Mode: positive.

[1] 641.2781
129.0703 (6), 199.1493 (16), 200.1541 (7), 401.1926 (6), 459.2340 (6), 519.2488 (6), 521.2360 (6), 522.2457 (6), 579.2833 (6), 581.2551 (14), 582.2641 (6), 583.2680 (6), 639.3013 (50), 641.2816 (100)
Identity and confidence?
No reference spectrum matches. No confident formula. Mass differences fit C2H4O2 to 581.2551. By mass alone: 129.0703 C10H9+. Eluted at 318 s.

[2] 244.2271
81.0709 (3), 87.0419 (3), 123.1173 (10, C9H15+), 141.1258 (3), 175.0755 (3), 184.2074 (11), 187.1467 (3), 198.1820 (8), 202.2166 (58, C12H28NO+ (loss of C2H2O)), 203.2210 (19), 216.2007 (4), 226.2159 (12, C14H28NO+ (loss of H2O)), 227.1342 (4), 244.2277 (100, C14H30NO2+ (precursor))
Best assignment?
Tentatively N-lauroylethanolamine, CCCCCCCCCCCC(=O)NCCO or a related isomer (C14H29NO2, [M+H]+). This scan alone may not settle the call. Eluted at 318 s.
Ranked candidates for C14H29NO2 [M+H]+: N-lauroylethanolamine, CCCCCCCCCCCC(=O)NCCO, p=0.40 | other, p=0.60

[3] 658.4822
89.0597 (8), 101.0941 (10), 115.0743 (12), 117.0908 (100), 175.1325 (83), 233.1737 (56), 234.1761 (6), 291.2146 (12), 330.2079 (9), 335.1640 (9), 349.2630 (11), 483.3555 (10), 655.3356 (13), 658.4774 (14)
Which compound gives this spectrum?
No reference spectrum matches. Tentative formulas, best first: C35H68N3O6S+ (86% of fragment height). By mass alone: 89.0597 C4H9O2+. Eluted at 319 s.

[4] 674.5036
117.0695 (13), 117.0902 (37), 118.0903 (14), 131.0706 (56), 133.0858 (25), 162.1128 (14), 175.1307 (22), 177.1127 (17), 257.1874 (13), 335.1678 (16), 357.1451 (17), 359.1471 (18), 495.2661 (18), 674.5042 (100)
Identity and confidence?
The ion is C33H72NO12+. This scan alone may not settle the call. Eluted at 319 s.

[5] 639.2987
121.1010 (10, C9H13+), 143.0853 (11, C11H11+), 199.1485 (46, C15H19+), 200.1507 (10), 259.1686 (11, C17H23O2+), 313.2762 (11), 325.2510 (11), 331.1913 (8, C20H27O4+), 559.2725 (20), 579.2759 (17, C28H44NaO11+ (loss of C2H4O2)), 581.2665 (13), 637.2789 (9), 637.4351 (9), 639.2975 (100, C30H48NaO13+ (precursor))
Which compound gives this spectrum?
Tentative composition C30H48NaO13+. This scan alone may not settle the call. Eluted at 320 s.

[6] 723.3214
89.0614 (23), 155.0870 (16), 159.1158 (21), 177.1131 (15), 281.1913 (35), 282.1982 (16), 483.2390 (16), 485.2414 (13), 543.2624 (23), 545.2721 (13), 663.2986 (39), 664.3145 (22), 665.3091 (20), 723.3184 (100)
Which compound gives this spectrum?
Tentative composition C34H52NaO15+. This scan alone may not settle the call. Eluted at 322 s.

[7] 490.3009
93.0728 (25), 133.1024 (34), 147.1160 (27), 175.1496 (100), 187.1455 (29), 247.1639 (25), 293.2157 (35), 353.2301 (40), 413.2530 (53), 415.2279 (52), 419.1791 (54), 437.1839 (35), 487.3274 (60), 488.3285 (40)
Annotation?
Tentative composition C24H44NO9+. This scan alone may not settle the call. Much of the strong signal is not assigned to this ion. Eluted at 322 s.

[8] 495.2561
133.0852 (10), 175.1508 (9), 235.1636 (10), 257.1882 (10), 315.1930 (14, C18H28NaO3+), 375.2150 (14), 377.1913 (18, C19H30NaO6+), 415.2245 (8), 435.2325 (24, C22H36NaO7+ (loss of C2H4O2)), 436.2409 (15, C22H37NaO7+•), 437.2137 (16), 437.2610 (8), 493.2572 (11), 495.2543 (100, C24H40NaO9+ (precursor))
Identity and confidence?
Tentative composition C24H40NaO9+. This scan alone may not settle the call. Eluted at 324 s.

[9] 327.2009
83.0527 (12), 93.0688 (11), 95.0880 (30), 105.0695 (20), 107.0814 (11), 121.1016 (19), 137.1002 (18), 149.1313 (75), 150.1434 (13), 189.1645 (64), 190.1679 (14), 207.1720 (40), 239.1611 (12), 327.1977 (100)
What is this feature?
Tentative composition C18H31O3S+. This scan alone may not settle the call. Eluted at 324 s.

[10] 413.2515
81.0695 (11, C6H9+), 119.0863 (17, C9H11+), 121.1029 (11), 133.0988 (14), 135.1194 (9), 147.1172 (15, C11H15+), 159.1137 (12), 175.1484 (100, C13H19+), 176.1530 (13), 215.1817 (30), 231.1705 (11), 233.1901 (26, C16H25O+), 351.2136 (12, C20H31O5+ (loss of C2H6O2)), 411.1976 (20)
Best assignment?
Tentative composition C22H37O7+. Eluted at 325 s.

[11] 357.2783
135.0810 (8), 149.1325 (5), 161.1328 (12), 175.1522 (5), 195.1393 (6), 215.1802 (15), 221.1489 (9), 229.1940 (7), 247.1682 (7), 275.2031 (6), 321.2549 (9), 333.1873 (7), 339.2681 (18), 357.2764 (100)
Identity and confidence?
The ion is C24H37O2+. Eluted at 325 s.

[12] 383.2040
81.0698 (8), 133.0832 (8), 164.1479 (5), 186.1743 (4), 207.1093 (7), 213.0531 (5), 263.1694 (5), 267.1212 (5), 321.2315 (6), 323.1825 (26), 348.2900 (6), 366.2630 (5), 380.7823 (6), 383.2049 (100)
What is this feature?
Tentative composition C18H32NaO7+. Eluted at 326 s.

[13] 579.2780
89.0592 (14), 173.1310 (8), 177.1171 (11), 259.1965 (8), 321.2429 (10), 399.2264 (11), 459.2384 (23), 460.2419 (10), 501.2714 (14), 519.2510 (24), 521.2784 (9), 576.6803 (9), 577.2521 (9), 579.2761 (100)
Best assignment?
Tentative composition C28H44NaO11+. Eluted at 326 s.

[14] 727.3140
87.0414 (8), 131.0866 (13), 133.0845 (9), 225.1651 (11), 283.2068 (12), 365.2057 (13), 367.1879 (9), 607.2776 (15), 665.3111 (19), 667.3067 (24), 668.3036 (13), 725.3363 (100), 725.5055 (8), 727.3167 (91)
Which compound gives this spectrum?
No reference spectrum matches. No confident formula. Eluted at 328 s.

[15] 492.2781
105.0671 (4), 119.0854 (11, C9H11+), 133.1002 (6), 175.1478 (100, C13H19+), 176.1511 (17), 353.2298 (6, C20H33O5+), 355.2154 (9), 415.2338 (43, C21H35O8+ (loss of C2H7NO2)), 416.2307 (10)
Which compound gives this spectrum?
Likely formula C23H38O10 ([M+NH4]+, ion C23H42NO10+). Likely class: Carboxylic acids and derivatives. Eluted at 329 s.
Ranked candidates for C23H38O10 [M+NH4]+: (4,6,7,9-tetraacetyloxy-5-propyldecan-2-yl) acetate, CCCC(C(CC(C)OC(C)=O)OC(C)=O)C(OC(C)=O)C(CC(C)OC(C)=O)OC(C)=O, p=0.09 | CCCC(CC(CC(CC(CC(C)OC(C)=O)OC(C)=O)OC(C)=O)OC(C)=O)OC(C)=O (in silico), p=0.05 | other, p=0.86

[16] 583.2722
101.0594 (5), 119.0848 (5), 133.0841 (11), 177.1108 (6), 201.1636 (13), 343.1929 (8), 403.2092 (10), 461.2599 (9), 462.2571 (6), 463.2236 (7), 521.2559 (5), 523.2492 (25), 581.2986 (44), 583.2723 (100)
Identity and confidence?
Tentative composition C27H44NaO12+. Eluted at 329 s.

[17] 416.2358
81.0697 (5, C6H9+), 91.0526 (4), 105.0694 (6, C8H9+), 119.0849 (14, C9H11+), 133.1001 (8), 175.1479 (100, C13H19+), 176.1492 (22), 416.2391 (11, C23H34N3O2S+ (precursor))
Identity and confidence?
[M+H]+ of C23H33N3O2S; best candidate, uncertain: Cc1cc(C(C)(C)C)cc(C)c1CN1CCN(c2ccc(S(N)(=O)=O)cc2)CC1. Eluted at 329 s.
Ranked candidates for C23H33N3O2S [M+H]+: Cc1cc(C(C)(C)C)cc(C)c1CN1CCN(c2ccc(S(N)(=O)=O)cc2)CC1, p=0.51 | other, p=0.49

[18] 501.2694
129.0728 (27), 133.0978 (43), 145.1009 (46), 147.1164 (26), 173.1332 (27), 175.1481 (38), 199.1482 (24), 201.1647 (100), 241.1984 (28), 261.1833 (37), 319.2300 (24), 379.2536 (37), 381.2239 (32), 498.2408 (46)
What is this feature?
Tentative composition C25H41O10+. Eluted at 330 s.

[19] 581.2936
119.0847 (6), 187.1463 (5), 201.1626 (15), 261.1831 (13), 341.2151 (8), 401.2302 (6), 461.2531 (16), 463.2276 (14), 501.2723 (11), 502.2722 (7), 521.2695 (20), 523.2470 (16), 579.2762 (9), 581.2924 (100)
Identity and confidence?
Tentative composition C30H45O11+. This scan alone may not settle the call. Eluted at 332 s.

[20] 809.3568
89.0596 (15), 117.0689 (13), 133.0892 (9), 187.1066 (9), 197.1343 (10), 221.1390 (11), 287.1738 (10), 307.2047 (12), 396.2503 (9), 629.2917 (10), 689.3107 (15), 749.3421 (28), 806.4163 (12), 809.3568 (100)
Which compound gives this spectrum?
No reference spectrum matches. No confident formula. Mass differences fit C6H12O6 to 629.2917. By mass alone: 117.0689 C9H9+, 89.0596 C4H9O2+. Eluted at 332 s.

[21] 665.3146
107.0860 (9, C8H11+), 119.0829 (8), 145.1003 (9, C11H13+), 169.1016 (9, C13H13+), 284.2086 (6), 365.2141 (8, C17H33O8+), 425.2287 (8, C24H34NaO5+), 485.2505 (21, C26H38NaO7+), 545.2720 (13), 605.2906 (20, C30H46NaO11+ (loss of C2H4O2)), 606.3094 (9), 607.2986 (10), 662.3909 (8), 665.3173 (100, C32H50NaO13+ (precursor))
Identity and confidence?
Tentative composition C32H50NaO13+. Eluted at 333 s.

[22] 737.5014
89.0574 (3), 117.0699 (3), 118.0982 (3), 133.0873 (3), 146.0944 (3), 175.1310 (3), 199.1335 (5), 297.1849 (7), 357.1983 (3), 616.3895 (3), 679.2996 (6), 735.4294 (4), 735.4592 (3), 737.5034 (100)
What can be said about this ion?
Tentative composition C36H74NaO13+. This ion alone may not settle the call. Eluted at 333 s.

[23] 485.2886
121.0642 (5, C8H9O+), 187.1487 (5, C14H19+), 277.0057 (5), 313.2728 (100, C19H37O3+), 314.2810 (16), 363.2169 (6, C21H31O5+), 365.1534 (6), 401.1710 (15), 419.1794 (15), 424.1822 (6), 437.1871 (9), 442.1872 (9), 449.2683 (6), 467.2709 (10)
Which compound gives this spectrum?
Probably LPG 16:0, C22H45O9P, as [M+H]+. Eluted at 333 s.

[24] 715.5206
115.0734 (12), 117.0908 (100, C6H13O2+), 129.0691 (9, C10H9+), 133.0841 (8), 175.1330 (85, C9H19O3+), 233.1742 (63, C12H25O4+), 291.2185 (12), 349.2525 (14, C25H33O+), 350.2602 (13, C25H34O+•), 371.1621 (28), 407.2926 (9), 425.3083 (9, C21H45O8+), 713.3359 (16), 715.5202 (42, C36H75O13+ (precursor))
Which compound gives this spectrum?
[M+H]+ of C36H74O13; best candidate, uncertain: PPG (12), CC(O)COC(C)COC(C)COC(C)COC(C)COC(C)COC(C)COC(C)COC(C)COC(C)COC(C)COC(C)CO. Eluted at 333 s.
Ranked candidates for C36H74O13 [M+H]+: PPG (12), CC(O)COC(C)COC(C)COC(C)COC(C)COC(C)COC(C)COC(C)COC(C)COC(C)COC(C)COC(C)CO, p=0.69 | other, p=0.31

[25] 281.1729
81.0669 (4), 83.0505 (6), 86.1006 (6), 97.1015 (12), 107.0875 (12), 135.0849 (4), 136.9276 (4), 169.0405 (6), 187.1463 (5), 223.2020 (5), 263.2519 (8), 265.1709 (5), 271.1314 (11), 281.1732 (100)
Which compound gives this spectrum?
Tentative composition C14H26NaO4+. This scan alone may not settle the call. Eluted at 337 s.

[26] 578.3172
95.0859 (5, C7H11+), 117.0684 (7), 119.0841 (11), 145.1001 (18, C11H13+), 159.1155 (6, C12H15+), 201.1637 (100, C15H21+), 202.1711 (7), 261.1858 (27, C17H25O2+), 262.1876 (6), 441.2486 (12, C23H37O8+), 501.2682 (53, C25H41O10+ (loss of C2H7NO2)), 502.2759 (19, C25H42O10+•), 521.2731 (9), 523.2552 (6)
What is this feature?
Tentative composition C27H48NO12+. Eluted at 337 s.

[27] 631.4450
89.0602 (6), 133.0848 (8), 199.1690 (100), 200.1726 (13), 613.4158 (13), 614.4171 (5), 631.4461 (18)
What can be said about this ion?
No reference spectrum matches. Tentative formulas, best first: C35H59N4O6+ (71% of fragment height). By mass alone: 89.0602 C4H9O2+. Eluted at 338 s.

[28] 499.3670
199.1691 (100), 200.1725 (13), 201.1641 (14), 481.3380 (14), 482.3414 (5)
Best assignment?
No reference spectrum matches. Tentative formulas, best first: C26H51N4O3S+ (80% of fragment height). Eluted at 338 s.

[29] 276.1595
155.1167 (2), 186.0929 (3), 187.1028 (1), 200.1062 (2, C13H14NO+ (loss of C3H8O2)), 201.1324 (1), 202.1227 (8, C13H16NO+ (loss of C3H6O2)), 203.1283 (5), 219.0869 (1), 220.0939 (3), 246.1131 (2, C14H16NO3+ (loss of C2H6)), 260.1278 (18, C15H18NO3+ (loss of CH4)), 261.1354 (11, C15H19NO3+•), 273.0373 (1), 276.1599 (100, C16H22NO3+ (precursor))
What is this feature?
Likely formula C16H21NO3 ([M+H]+, ion C16H22NO3+). This scan alone may not settle the call. Eluted at 340 s.

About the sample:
Species: Homo sapiens
MS platform: maXis
Study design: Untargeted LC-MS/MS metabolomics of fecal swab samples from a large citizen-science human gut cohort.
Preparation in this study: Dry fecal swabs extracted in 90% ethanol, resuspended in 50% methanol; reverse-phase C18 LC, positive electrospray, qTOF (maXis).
Clinical group: unhealthy (not otherwise specified)
Material: feces
Extract: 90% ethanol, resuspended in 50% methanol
Project: AmericanGut3K dataset
